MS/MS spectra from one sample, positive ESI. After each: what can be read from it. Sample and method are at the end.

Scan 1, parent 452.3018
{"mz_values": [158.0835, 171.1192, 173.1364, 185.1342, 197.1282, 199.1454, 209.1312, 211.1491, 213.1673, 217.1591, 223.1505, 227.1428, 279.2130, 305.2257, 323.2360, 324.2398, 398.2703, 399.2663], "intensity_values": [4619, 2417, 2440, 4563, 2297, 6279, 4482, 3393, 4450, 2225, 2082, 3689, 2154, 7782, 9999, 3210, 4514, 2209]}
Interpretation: Tentatively CC(CC(=O)NCC(=O)O)C1CCC2C3C(O)CC4CC(O)CCC4(C)C3CC(O)C12C or a related isomer (C25H41NO6, [M+H]+). Eluted at 265 s.

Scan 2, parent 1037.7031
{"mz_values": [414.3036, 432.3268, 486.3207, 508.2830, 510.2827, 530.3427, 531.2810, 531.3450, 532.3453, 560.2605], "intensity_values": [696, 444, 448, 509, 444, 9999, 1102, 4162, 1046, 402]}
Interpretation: Best ion formula, uncertain: C58H98N2NaO12+. Another ion of the same compound would help confirm this. Much of the strong signal is not assigned to this ion. Eluted at 318 s.

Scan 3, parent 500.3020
{"mz_values": [109.1022, 126.0234, 135.1165, 147.1193, 203.1807, 208.0665, 211.1504, 215.1718, 266.2809, 267.2837, 284.2933, 308.2996, 321.2506, 326.2567, 326.3037, 327.3085, 339.2701, 464.2793], "intensity_values": [697, 1487, 743, 689, 786, 709, 763, 716, 5659, 806, 806, 910, 755, 767, 9999, 3791, 1224, 2044], "annotation": ["", "", "C10H15+", "C8H19S+", "", "", "C13H23S+", "", "", "", "C18H38NO+", "", "", "", "C20H40NO2+", "", "", ""]}
Interpretation: Best ion formula, uncertain: C26H46NO6S+. Likely class: Steroids and steroid derivatives. Confidence 0.83. Eluted at 333 s.

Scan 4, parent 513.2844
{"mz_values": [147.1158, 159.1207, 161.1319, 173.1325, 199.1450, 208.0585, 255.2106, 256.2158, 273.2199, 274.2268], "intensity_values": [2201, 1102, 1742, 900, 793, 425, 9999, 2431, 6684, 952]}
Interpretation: Small ions: 173.1325 C13H17+, 161.1319 C12H17+. Eluted at 354 s.

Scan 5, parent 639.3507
{"mz_values": [181.0107, 189.1721, 198.9562, 198.9808, 199.0209, 217.0345, 419.3343, 437.2925, 437.3364, 438.3353, 463.1904, 463.2246, 463.3166, 464.3239, 465.3335, 481.3218, 504.3324, 639.3500], "intensity_values": [828, 748, 492, 469, 5776, 571, 1240, 612, 2242, 597, 507, 968, 8749, 3403, 941, 1334, 782, 9999], "annotation": ["C6H6NaO5+", "", "", "", "C6H8NaO6+", "C8H9O7+", "C23H47O6+", "", "C28H46NaO2+", "", "", "", "C29H44NaO3+", "C29H45NaO3+•", "", "", "", "C35H52NaO9+ precursor"]}
Interpretation: Best ion formula, uncertain: C35H52NaO9+. Confidence 0.79. Eluted at 358 s.

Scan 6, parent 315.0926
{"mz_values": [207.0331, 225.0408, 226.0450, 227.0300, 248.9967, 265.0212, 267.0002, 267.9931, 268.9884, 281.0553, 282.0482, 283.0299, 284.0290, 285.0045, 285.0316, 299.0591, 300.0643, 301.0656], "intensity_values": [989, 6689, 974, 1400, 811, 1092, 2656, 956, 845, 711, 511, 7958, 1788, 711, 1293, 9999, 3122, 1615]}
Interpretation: Likely siloxane background ion. Confidence 0.95. Eluted at 361 s.

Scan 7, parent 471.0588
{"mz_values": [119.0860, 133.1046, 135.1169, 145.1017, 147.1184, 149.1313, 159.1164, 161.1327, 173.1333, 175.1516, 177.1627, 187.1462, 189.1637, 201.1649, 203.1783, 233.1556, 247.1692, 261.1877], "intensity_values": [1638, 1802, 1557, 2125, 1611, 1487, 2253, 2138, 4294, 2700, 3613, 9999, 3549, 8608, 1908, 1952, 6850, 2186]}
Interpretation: Small ions: 173.1333 C13H17+, 161.1327 C12H17+, 159.1164 C12H15+, 145.1017 C11H13+, 135.1169 C10H15+, 119.0860 C9H11+. Eluted at 410 s.

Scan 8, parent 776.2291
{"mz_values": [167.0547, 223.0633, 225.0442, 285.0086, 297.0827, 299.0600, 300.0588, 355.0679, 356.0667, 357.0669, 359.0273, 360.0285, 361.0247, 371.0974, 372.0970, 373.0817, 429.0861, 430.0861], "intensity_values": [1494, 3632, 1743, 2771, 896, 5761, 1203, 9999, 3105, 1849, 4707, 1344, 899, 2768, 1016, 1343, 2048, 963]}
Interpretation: Likely siloxane background ion. Confidence 0.95. Eluted at 537 s.

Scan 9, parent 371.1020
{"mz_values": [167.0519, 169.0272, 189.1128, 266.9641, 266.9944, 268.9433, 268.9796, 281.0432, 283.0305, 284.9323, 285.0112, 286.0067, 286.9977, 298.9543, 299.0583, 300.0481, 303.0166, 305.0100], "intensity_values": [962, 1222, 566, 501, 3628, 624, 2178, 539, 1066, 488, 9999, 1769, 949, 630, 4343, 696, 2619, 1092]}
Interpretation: Likely siloxane background ion. Confidence 0.95. Eluted at 547 s.

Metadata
Source given for the study: animalia
Mass spectrometer: maXis
Preparation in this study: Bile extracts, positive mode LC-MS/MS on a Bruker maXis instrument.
Material: bile
Method: positive mode LC-MS/MS, maXis
Study: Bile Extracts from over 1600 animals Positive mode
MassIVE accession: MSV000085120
